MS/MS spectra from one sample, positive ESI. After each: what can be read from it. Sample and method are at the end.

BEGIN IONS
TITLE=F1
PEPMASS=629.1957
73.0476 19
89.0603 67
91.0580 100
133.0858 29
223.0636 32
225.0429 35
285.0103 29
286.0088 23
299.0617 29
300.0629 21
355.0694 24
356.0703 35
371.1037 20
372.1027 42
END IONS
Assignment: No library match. No formula scored well. Small ions: 89.0603 C4H9O2+. Commonly read as 89.0603 (polyethylene glycol unit), though other structures fit. Observed at 6.6 min.

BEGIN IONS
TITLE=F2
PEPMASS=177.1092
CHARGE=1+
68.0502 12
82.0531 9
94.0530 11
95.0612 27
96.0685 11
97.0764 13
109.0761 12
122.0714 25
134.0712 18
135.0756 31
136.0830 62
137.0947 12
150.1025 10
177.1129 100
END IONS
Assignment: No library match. No formula scored well. Small ions: 109.0761 C6H9N2+. Observed at 7.7 min.

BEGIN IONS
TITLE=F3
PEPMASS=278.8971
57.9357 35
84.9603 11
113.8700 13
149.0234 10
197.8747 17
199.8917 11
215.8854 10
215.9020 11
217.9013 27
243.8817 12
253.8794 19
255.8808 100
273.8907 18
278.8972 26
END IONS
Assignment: Likely inorganic or metal-containing ion. Observed at 8.5 min.

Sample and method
Instrument: Orbitrap
Study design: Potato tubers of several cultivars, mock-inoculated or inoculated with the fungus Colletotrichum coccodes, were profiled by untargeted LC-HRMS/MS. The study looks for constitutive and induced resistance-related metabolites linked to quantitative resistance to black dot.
This injection: run type: pooled QC
